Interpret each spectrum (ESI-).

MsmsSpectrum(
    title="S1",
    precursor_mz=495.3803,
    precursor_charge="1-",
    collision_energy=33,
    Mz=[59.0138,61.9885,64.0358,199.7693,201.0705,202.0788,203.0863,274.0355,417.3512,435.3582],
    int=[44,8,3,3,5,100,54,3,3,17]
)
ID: Mass differences fit C2H4O2 to 435.3582. By mass alone: 59.0138 C2H3O2-. It comes off at 3.2 min.

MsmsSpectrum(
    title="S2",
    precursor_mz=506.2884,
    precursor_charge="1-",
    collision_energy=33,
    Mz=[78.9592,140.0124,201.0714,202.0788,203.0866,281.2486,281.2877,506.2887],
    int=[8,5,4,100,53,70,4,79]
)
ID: Ion C24H45NO8P-, likely [M-H]- of C24H46NO8P; structure open. Class: Glycerophospholipids. Estimated probability 0.76. It comes off at 3.7 min.
Possible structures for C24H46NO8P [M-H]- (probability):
  CCCCCCCCC=CCCCCCCCC(=O)OCC(COP(=O)(O)OCCN)OC=O (in silico) (0.09)
  CCCCCCCCC=CCCCCCCCC(=O)OC(COC=O)COP(=O)(O)OCCN (in silico) (0.08)
  other (0.83)
Peaks:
  78.9592: O3P-
  140.0124: C2H7NO4P-
  281.2486: C18H33O2-
  506.2887: C24H45NO8P- (precursor)

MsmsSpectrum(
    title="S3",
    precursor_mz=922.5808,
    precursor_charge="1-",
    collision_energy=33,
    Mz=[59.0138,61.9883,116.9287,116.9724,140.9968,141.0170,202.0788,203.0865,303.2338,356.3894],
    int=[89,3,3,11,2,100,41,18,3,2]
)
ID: Ion formula probably C50H85NO12P-. Another ion of the same compound would help confirm this. Estimated probability 0.77. It comes off at 3.0 min.
Peaks:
  59.0138: C2H3O2-

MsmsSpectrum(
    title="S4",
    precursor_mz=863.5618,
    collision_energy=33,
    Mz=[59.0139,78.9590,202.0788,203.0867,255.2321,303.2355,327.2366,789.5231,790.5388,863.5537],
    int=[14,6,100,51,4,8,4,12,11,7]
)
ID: Probably PC 38:7, C46H78NO8P, as [M+CH3COO]-. The selected precursor is its M+1 isotope peak. Estimated probability 0.84. It comes off at 2.4 min.

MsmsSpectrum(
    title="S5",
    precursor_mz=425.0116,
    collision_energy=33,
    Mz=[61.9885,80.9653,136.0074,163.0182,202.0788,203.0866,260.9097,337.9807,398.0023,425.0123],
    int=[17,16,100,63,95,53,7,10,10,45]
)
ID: Ranked ion formulas (unconfirmed): C16H13N2O8S2- (77% of fragment height). Under C16H13N2O8S2-: fragment formulas: 337.9807 C13H8NO6S2-, 136.0074 C3H6NO3S-, 80.9653 HO3S-. It comes off at 3.3 min.

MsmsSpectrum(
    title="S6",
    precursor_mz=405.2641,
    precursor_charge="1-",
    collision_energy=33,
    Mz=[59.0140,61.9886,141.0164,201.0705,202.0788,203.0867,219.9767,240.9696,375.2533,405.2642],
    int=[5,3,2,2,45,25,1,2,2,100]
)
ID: Ranked ion formulas (unconfirmed): C24H37O5- (65% of fragment height). Top candidate: [M-H]- of C24H38O5. Under C24H37O5-: main product ions: 375.2533 C23H35O4-, 59.0140 C2H3O2-. It comes off at 2.7 min.

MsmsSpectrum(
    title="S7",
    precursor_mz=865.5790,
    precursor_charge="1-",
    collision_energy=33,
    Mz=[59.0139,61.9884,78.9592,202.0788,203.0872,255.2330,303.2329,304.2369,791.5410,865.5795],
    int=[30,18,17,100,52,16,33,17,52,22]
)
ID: Ion formula probably C48H83NO10P-. The selected precursor is its M+1 isotope peak. Estimated probability 0.84. It comes off at 3.0 min.

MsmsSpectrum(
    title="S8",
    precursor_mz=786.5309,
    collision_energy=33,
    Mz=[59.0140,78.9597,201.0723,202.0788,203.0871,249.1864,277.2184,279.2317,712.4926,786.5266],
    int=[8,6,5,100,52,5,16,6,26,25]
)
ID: Ion formula probably C42H77NO10P-. Estimated probability 0.53. It comes off at 2.8 min.
Peaks:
  59.0140: C2H3O2-
  78.9597: O3P-
  249.1864: C16H25O2-
  712.4926: C39H71NO8P- loss of C3H6O2
  786.5266: C42H77NO10P- (precursor)

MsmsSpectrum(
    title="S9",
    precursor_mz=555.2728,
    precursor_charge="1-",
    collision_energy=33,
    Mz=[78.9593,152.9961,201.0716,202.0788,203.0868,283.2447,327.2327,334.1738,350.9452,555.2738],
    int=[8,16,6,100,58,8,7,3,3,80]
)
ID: Ion formula probably C28H44O9P-. This spectrum alone may not be enough to confirm it. Estimated probability 0.54. It comes off at 3.6 min.
Peaks:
  78.9593: O3P-
  152.9961: C3H6O5P-
  327.2327: C22H31O2-
  555.2738: C28H44O9P- (precursor)

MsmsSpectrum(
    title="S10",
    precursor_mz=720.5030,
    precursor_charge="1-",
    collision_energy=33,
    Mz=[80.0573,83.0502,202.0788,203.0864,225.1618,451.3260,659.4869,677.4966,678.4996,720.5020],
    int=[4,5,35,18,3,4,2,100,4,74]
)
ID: Mass differences fit HNCO to 677.4966. By mass alone: 83.0502 C5H7O-. It comes off at 3.7 min.

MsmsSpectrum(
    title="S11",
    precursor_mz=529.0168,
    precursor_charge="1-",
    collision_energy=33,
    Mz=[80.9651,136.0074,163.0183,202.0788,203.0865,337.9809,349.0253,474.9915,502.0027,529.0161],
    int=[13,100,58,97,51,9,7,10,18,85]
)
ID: Ranked ion formulas (unconfirmed): C15H18N2O15PS- (77% of fragment height). It comes off at 3.3 min.

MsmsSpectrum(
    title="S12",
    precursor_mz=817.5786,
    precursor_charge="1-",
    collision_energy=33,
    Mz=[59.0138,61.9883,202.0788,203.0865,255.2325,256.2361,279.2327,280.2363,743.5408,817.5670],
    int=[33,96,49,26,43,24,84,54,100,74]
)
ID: Ion formula C44H83NO10P-; adduct and structure open. Class: Glycerophospholipids. The selected precursor is its M+1 isotope peak. Estimated probability 0.98. It comes off at 2.7 min.

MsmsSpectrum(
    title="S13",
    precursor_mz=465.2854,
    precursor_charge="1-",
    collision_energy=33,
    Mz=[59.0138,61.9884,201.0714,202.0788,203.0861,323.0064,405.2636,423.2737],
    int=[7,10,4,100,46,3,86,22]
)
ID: Mass differences fit C2H2O to 423.2737, C2H4O2 to 405.2636. By mass alone: 59.0138 C2H3O2-. It comes off at 2.6 min.

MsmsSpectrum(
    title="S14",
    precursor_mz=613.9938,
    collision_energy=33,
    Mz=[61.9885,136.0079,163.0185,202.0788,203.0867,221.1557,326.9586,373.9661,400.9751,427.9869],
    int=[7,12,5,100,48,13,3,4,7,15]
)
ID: Ranked ion formulas (unconfirmed): C20H13N3O18P- (88% of fragment height). It comes off at 3.3 min.

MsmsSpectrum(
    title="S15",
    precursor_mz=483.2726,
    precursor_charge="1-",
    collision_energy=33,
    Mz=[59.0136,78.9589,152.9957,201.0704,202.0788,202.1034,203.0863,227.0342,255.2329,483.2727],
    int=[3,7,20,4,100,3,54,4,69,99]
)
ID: Probably LPG 16:0, C22H45O9P, as [M-H]-. Estimated probability 0.77. It comes off at 3.7 min.
Peaks:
  78.9589: O3P-
  152.9957: C3H6O5P-
  255.2329: C16H31O2-
  483.2727: C22H44O9P- (precursor)

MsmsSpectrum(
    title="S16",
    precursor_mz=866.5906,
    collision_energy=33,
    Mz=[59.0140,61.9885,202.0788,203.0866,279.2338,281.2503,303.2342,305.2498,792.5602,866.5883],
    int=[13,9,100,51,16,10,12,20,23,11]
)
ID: Ion formula probably C48H85NO10P-. Estimated probability 0.58. It comes off at 3.1 min.
Peaks:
  59.0140: C2H3O2-
  279.2338: C18H31O2-
  866.5883: C48H85NO10P- (precursor)

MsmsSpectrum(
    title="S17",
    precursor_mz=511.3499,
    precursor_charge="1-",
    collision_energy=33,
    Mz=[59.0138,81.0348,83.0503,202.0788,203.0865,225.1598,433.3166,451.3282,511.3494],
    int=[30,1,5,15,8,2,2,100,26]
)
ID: Ion formula probably C26H47N4O6-. Class: Lactams. Estimated probability 0.85. It comes off at 3.0 min.
Peaks:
  59.0138: C2H3O2-
  83.0503: C5H7O-
  451.3282: C24H43N4O4- loss of C2H4O2
  511.3494: C26H47N4O6- (precursor)

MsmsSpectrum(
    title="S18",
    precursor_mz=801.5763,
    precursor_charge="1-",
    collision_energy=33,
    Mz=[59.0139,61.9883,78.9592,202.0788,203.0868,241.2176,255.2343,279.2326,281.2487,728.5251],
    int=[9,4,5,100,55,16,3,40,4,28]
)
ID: Tentatively the lipid SM 36:3;O3 (C41H79N2O7P, [M+CH3COO]-). Estimated probability 0.51. It comes off at 3.1 min.
Peaks:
  59.0139: C2H3O2-
  78.9592: O3P-
  241.2176: C15H29O2-
  279.2326: C18H31O2-
  728.5251: C40H75NO8P- loss of C3H7NO

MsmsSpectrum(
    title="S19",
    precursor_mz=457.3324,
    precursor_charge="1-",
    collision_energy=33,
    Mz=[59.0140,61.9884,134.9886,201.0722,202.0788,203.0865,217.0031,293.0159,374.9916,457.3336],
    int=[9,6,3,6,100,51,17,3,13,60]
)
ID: By mass alone: 59.0140 C2H3O2-. Ranked ion formulas (unconfirmed): C29H45O4- (47% of fragment height). Top candidate: [M-H]- of C29H46O4. It comes off at 2.4 min.

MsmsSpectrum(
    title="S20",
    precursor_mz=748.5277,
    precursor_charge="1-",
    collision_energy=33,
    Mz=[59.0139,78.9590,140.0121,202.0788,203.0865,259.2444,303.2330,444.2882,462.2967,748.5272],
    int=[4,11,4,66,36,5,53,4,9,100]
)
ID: By mass alone: 59.0139 C2H3O2-. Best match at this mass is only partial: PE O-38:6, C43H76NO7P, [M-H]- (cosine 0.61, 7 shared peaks). It comes off at 3.1 min.

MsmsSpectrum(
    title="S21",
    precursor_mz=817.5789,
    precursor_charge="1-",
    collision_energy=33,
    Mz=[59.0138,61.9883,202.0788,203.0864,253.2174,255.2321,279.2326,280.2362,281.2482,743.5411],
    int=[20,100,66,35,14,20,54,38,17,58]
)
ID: Ion formula C44H83NO10P-; adduct and structure open. Class: Glycerophospholipids. The selected precursor is its M+1 isotope peak. Estimated probability 0.95. It comes off at 3.1 min.

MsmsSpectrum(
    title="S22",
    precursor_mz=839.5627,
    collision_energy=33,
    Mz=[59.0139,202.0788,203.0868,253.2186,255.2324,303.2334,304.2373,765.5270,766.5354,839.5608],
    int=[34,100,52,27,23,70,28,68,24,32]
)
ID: Ion formula C46H81NO10P-; adduct and structure open. Class: Glycerophospholipids. The selected precursor is its M+1 isotope peak. Estimated probability 0.92. It comes off at 2.5 min.

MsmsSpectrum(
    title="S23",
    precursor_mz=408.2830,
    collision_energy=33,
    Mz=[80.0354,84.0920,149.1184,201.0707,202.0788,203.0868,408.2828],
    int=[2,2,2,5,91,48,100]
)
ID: Ion formula C24H39O5-; adduct and structure open. The selected precursor is its M+1 isotope peak. It comes off at 3.7 min.

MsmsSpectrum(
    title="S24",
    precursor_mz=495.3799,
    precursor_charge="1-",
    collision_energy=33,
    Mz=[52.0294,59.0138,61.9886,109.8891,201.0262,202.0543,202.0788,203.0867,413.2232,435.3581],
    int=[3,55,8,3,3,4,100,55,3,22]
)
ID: Mass differences fit C2H4O2 to 435.3581. By mass alone: 59.0138 C2H3O2-. It comes off at 2.7 min.

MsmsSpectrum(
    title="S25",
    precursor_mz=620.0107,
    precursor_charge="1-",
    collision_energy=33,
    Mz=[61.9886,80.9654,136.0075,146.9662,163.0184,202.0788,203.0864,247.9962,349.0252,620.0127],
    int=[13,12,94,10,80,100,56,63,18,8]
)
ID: No confident match or formula. It comes off at 3.3 min.

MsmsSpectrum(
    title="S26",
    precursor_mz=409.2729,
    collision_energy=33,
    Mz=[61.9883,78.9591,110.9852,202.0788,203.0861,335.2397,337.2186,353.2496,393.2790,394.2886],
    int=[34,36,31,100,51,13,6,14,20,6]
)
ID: Ranked ion formulas (unconfirmed): C20H42O6P- (55% of fragment height). Under C20H42O6P-: fragment formulas: 110.9852 CH4O4P-, 78.9591 O3P-. The spectrum may be mixed. It comes off at 2.9 min.

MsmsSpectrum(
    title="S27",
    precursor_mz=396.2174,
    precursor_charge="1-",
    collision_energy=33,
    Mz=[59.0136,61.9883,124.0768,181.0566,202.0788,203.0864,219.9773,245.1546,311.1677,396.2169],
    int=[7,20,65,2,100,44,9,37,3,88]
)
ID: Ranked ion formulas (unconfirmed): C24H30NO4- (90% of fragment height). Under C24H30NO4-: main product ions: 245.1546 C16H21O2-, 124.0768 C7H10NO-, 59.0136 C2H3O2-. It comes off at 2.7 min.

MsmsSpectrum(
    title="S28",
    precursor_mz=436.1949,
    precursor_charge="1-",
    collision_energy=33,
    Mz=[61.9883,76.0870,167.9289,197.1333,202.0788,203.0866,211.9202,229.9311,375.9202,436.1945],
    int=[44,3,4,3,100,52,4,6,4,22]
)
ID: Ranked ion formulas (unconfirmed): C26H30NO3S- (65% of fragment height). It comes off at 2.4 min.

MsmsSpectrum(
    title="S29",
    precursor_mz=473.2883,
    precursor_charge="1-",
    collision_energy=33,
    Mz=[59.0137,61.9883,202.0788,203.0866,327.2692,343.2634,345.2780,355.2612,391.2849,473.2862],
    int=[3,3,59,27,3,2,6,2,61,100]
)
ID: By mass alone: 59.0137 C2H3O2-. It comes off at 2.9 min.

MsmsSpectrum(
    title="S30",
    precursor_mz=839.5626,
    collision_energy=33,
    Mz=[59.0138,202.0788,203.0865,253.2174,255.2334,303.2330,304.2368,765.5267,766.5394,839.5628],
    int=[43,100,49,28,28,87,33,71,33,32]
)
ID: Ion formula C46H81NO10P-; adduct and structure open. Class: Glycerophospholipids. The selected precursor is its M+1 isotope peak. Estimated probability 0.93. It comes off at 3.0 min.

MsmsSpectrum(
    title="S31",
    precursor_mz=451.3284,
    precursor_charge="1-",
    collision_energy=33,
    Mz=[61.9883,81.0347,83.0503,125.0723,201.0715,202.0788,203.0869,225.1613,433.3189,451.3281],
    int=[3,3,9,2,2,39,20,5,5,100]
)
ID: Tentatively O=C1CCCCC(=O)NCCCCCCNC(=O)CCCCC(=O)NCCCCCCN1 (C24H44N4O4, [M-H]-). Another ion of the same compound would help confirm this. Estimated probability 0.59. It comes off at 3.0 min.
Peaks:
  81.0347: C5H5O-
  83.0503: C5H7O-
  125.0723: C6H9N2O-
  225.1613: C12H21N2O2-
  433.3189: C24H41N4O3- loss of H2O
  451.3281: C24H43N4O4- (precursor)

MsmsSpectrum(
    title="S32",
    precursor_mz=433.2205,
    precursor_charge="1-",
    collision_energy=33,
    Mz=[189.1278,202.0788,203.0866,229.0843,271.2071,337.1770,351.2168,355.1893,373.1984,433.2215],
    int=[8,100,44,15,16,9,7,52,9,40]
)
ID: No annotation. It comes off at 2.4 min.

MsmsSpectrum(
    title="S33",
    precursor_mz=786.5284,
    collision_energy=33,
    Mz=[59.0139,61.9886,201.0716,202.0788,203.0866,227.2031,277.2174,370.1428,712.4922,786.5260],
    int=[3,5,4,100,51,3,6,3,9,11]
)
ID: Ion formula probably C42H77NO10P-. Estimated probability 0.53. It comes off at 3.1 min.
Peaks:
  277.2174: C18H29O2-
  712.4922: C39H71NO8P- loss of C3H6O2
  786.5260: C42H77NO10P- (precursor)

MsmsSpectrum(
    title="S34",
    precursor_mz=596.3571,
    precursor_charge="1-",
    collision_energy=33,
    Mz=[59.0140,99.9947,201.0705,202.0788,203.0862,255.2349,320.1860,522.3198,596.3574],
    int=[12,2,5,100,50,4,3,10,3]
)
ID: Ion formula probably C28H55NO10P-. Estimated probability 0.74. It comes off at 3.6 min.
Peaks:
  59.0140: C2H3O2-
  522.3198: C25H49NO8P- loss of C3H6O2
  596.3574: C28H55NO10P- (precursor)

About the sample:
Acquired on: Thermo Orbitrap Exploris 120
Run type: pooled QC
Sample: material: Colon; chromatography: HILIC; ACQUITY UPLC BEH Amide (150 x 2.1 mm, 1.7 μm)
Data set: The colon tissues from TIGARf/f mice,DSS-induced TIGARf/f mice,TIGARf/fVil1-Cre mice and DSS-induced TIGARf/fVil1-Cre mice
